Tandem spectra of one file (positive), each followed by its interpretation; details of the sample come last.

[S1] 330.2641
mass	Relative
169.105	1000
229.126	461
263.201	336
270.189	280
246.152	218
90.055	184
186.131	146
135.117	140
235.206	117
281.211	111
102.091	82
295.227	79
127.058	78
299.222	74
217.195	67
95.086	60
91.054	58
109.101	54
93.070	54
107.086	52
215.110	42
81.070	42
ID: Tentative composition C18H36NO4+. Some main peaks are unassigned, so the spectrum may be mixed. tR 636 s.

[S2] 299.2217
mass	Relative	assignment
249.185	1000	C16H25O2+ loss of CH6O2
267.196	302	C16H27O3+ loss of CH4O
203.180	191	C15H23+ loss of C2H8O4
221.190	163	C15H25O+ loss of C2H6O3
231.174	133	C16H23O+ loss of CH8O3
147.117	97	C11H15+
133.101	84	C10H13+
213.164	83	C16H21+ loss of CH10O4
151.112	62	C10H15O+
285.206	60	C16H29O4+ loss of CH2
81.070	58	C6H9+
95.086	57	C7H11+
165.127	56	C11H17O+
109.101	54	C8H13+
281.212	52	C17H29O3+ loss of H2O
119.086	48	C9H11+
121.101	45	C9H13+
123.117	38
107.086	37
137.096	37
135.117	34
93.070	33
ID: A weak lead: FA 16:2;O2 methyl ester, C17H30O4, [M+H]+. tR 626 s.

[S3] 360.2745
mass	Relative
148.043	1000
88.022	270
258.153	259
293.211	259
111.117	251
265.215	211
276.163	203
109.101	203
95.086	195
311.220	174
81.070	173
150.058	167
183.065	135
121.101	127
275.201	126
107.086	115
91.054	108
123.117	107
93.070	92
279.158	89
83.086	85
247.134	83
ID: C19H38NO5+; most likely C19H34O5 as [M+NH4]+. No structure assigned. tR 615 s.

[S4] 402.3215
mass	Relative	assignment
95.086	1000	C7H11+
121.101	906	C9H13+
335.258	809	C21H35O3+ loss of CH9NO2
307.227	691	C19H31O3+ loss of C3H13NO2
141.091	686	C8H13O2+
307.263	679	C20H35O2+ loss of C2H9NO3
81.070	666	C6H9+
135.117	640	C10H15+
109.101	621	C8H13+
107.086	551	C8H11+
181.122	541	C11H17O2+
321.243	534	C20H33O3+ loss of C2H11NO2
317.247	507	C21H33O2+ loss of CH11NO3
123.117	479	C9H15+
303.196	400
93.070	371	C7H9+
133.101	367	C10H13+
335.221	363
289.253	361	C20H33O+
293.212	360
275.201	348
321.279	327	C21H37O2+ loss of CH7NO3
ID: C22H44NO5+; most likely C22H40O5 as [M+NH4]+. No structure assigned. tR 643 s.

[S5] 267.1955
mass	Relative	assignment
235.133	1000
109.101	534	C8H13+
95.086	440	C7H11+
235.169	346	C15H23O2+ loss of CH4O
98.984	338
81.070	325	C6H9+
107.086	292	C8H11+
121.101	288	C9H13+
93.070	276	C7H9+
133.101	264	C10H13+
119.086	263	C9H11+
123.117	238	C9H15+
267.197	236	precursor
249.186	216	C16H25O2+ loss of H2O
135.117	208	C10H15+
147.117	203	C11H15+
85.065	192	C5H9O+
207.117	177
175.148	171	C13H19+ loss of C3H8O3
83.086	165	C6H11+
189.164	163	C14H21+ loss of C2H6O3
105.070	162	C8H9+
ID: The ion is C16H27O3+. Possibly formed in the source. tR 634 s.

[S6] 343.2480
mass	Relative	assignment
163.076	1000	C10H11O2+
95.086	794	C7H11+
105.034	765	C7H5O+
81.070	721	C6H9+
109.101	556	C8H13+
293.247	462
121.101	455	C9H13+
159.117	410	C12H15+
135.117	397	C10H15+
123.117	378	C9H15+
133.101	327	C10H13+
215.180	316	C16H23+
107.086	315	C8H11+
173.133	299	C13H17+
93.070	283	C7H9+
311.165	265
119.086	262	C9H11+
83.086	243	C6H11+
145.101	234	C11H13+
131.086	233	C10H11+
149.133	229	C11H17+
97.101	226	C7H13+
ID: C19H35O5+; most likely C19H34O5 as [M+H]+. No structure assigned. tR 635 s.

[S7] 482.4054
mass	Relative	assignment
89.060	1000
133.086	572
283.175	457	C12H27O7+
177.112	137
85.101	56	C6H13+
195.123	46	C8H19O5+
109.101	43	C8H13+
87.044	42	C4H7O2+
95.086	40	C7H11+
465.380	39
107.085	36
239.149	34
123.117	31
83.086	30
ID: C25H56NO7+; most likely C25H52O7 as [M+NH4]+. No structure assigned. Class: Organooxygen compounds. tR 673 s.
Chance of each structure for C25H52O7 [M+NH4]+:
CCCCCCCCCCCCCOCCOCCOCCOCCOCCOCCO 28%
CCCCCCCCCCCC(C)OCCOCCOCCOCCOCCOCCO (in silico) 6%
none of these 66%

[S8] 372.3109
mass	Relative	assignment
277.217	1000
109.101	511	C8H13+
95.086	493	C7H11+
323.260	402
295.228	383	C18H31O3+ loss of C3H11NO
305.249	353
121.101	351	C9H13+
81.070	343	C6H9+
309.243	327	C19H33O3+ loss of C2H9NO
273.185	320
135.117	302	C10H15+
123.117	283	C9H15+
305.212	278
323.223	257
107.086	253	C8H11+
277.253	248	C19H33O+ loss of C2H9NO3
149.133	225	C11H17+
133.101	213	C10H13+
137.133	202	C10H17+
291.197	200
147.117	185	C11H15+
93.070	178	C7H9+
ID: C21H42NO4+; most likely C21H38O4 as [M+NH4]+. No structure assigned. tR 640 s.

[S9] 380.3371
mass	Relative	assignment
195.123	1000	C8H19O5+
89.060	750
133.086	437
177.112	83
151.097	80	C6H15O4+
107.070	66	C4H11O3+
221.154	52
85.101	44	C6H13+
331.226	37
363.310	37
ID: Tentatively 3,6,9,12-Tetraoxatetracosan-1-ol, CCCCCCCCCCCCOCCOCCOCCOCCO or a related isomer (C20H42O5, [M+NH4]+). Class: Organooxygen compounds. tR 656 s.
Chance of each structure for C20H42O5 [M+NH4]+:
3,6,9,12-Tetraoxatetracosan-1-ol, CCCCCCCCCCCCOCCOCCOCCOCCO 68%
2-[2-[2-(2-dodecan-2-yloxyethoxy)ethoxy]ethoxy]ethanol, CCCCCCCCCCC(C)OCCOCCOCCOCCO 9%
2-[2-[2-(2-dodecan-3-yloxyethoxy)ethoxy]ethoxy]ethanol, CCCCCCCCCC(CC)OCCOCCOCCOCCO 6%
none of these 17%

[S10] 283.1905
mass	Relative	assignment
265.216	1000
109.101	933	C8H13+
95.086	835	C7H11+
123.117	624	C9H15+
81.070	564	C6H9+
163.148	562	C12H19+
209.154	536	C13H21O2+ loss of C3H6O2
121.101	493	C9H13+
107.086	490	C8H11+
283.191	429	precursor
135.117	365	C10H15+
251.164	357	C15H23O3+ loss of CH4O
165.164	352	C12H21+
233.154	348	C15H21O2+ loss of CH6O2
205.159	337	C14H21O+ loss of C2H6O3
93.070	333	C7H9+
141.127	302	C9H17O+
251.201	282
191.143	259	C13H19O+ loss of C3H8O3
181.159	258	C12H21O+
149.133	247	C11H17+
173.133	243	C13H17+
ID: C16H27O4+; most likely C16H26O4 as [M+H]+. No structure assigned. tR 618 s.

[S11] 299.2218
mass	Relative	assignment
221.190	1000	C15H25O+ loss of C2H6O3
203.180	545	C15H23+ loss of C2H8O4
249.185	471	C16H25O2+ loss of CH6O2
109.101	334	C8H13+
111.117	295	C8H15+
285.206	285	C16H29O4+ loss of CH2
267.196	273	C16H27O3+ loss of CH4O
97.101	271	C7H13+
151.112	260	C10H15O+
137.096	245	C9H13O+
155.107	234	C9H15O2+
95.086	210	C7H11+
147.117	190	C11H15+
133.101	182	C10H13+
239.201	142	C15H27O2+ loss of C2H4O2
123.117	134	C9H15+
83.086	129	C6H11+
163.148	125	C12H19+
169.122	125	C10H17O2+
161.133	119	C12H17+
165.127	114	C11H17O+
121.101	114	C9H13+
ID: A weak lead: FA 16:2;O2 methyl ester, C17H30O4, [M+H]+. tR 619 s.

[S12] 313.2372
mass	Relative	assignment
263.201	1000	C17H27O2+ loss of CH6O2
91.054	195	C7H7+
235.206	165	C16H27O+ loss of C2H6O3
281.211	130	C17H29O3+ loss of CH4O
217.195	102	C16H25+ loss of C2H8O4
245.190	93	C17H25O+ loss of CH8O3
149.023	83
227.179	70	C17H23+ loss of CH10O4
165.127	52	C11H17O+
95.086	51	C7H11+
147.117	49	C11H15+
81.070	47	C6H9+
161.133	43	C12H17+
109.101	41	C8H13+
299.222	41	C17H31O4+ loss of CH2
133.101	39
179.143	39
121.101	38
135.117	36
151.112	34
107.086	32
93.070	30
ID: A weak lead: FA 17:2;O2 methyl ester, C18H32O4, [M+H]+. tR 638 s.

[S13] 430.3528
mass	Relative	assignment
363.253	1000
331.227	759
303.233	372
95.086	351	C7H11+
81.070	283	C6H9+
313.217	265
109.101	261	C8H13+
121.101	232	C9H13+
349.238	202
123.117	186	C9H15+
135.117	184	C10H15+
141.091	182	C8H13O2+
345.279	170	C23H37O2+ loss of CH11NO3
363.291	165	C23H39O3+ loss of CH9NO2
107.086	163	C8H11+
399.274	163
133.101	156	C10H13+
93.070	144	C7H9+
285.221	143
191.179	142	C14H23+
335.295	139	C22H39O2+ loss of C2H9NO3
335.258	134	C21H35O3+ loss of C3H13NO2
ID: C24H48NO5+; most likely C24H44O5 as [M+NH4]+. No structure assigned. tR 659 s.

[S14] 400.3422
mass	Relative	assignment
291.197	1000
333.243	925
95.086	860	C7H11+
109.101	801	C8H13+
323.222	770
107.086	598	C8H11+
81.070	578	C6H9+
121.101	563	C9H13+
305.248	558	C20H33O2+ loss of C3H13NO2
133.101	445	C10H13+
351.253	426
135.117	418	C10H15+
83.086	406	C6H11+
323.259	400	C20H35O3+ loss of C3H11NO
123.117	399	C9H15+
93.070	392	C7H9+
137.133	390	C10H17+
147.117	387	C11H15+
315.232	380
263.201	376
97.065	338	C6H9O+
149.133	326	C11H17+
ID: C23H46NO4+; most likely C23H42O4 as [M+NH4]+. No structure assigned. tR 650 s.

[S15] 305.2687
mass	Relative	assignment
89.060	1000
273.185	383
97.065	339	C6H9O+
85.101	326	C6H13+
245.190	210
95.086	154	C7H11+
81.070	141	C6H9+
151.097	138	C6H15O4+
119.086	136	C9H11+
107.086	129	C8H11+
133.101	120	C10H13+
121.101	111	C9H13+
93.070	109	C7H9+
157.101	108
171.117	107
109.101	107	C8H13+
255.175	100
83.086	94	C6H11+
145.101	94
131.086	92
159.117	91
227.180	88
ID: Tentatively 2-[2-(2-undecoxyethoxy)ethoxy]ethanol, CCCCCCCCCCCOCCOCCOCCO or a related isomer (C17H36O4, [M+H]+). Class: Organooxygen compounds. tR 642 s.
Chance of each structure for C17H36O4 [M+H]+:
2-[2-(2-undecoxyethoxy)ethoxy]ethanol, CCCCCCCCCCCOCCOCCOCCO 27%
none of these 73%

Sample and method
MS platform: Q Exactive
Study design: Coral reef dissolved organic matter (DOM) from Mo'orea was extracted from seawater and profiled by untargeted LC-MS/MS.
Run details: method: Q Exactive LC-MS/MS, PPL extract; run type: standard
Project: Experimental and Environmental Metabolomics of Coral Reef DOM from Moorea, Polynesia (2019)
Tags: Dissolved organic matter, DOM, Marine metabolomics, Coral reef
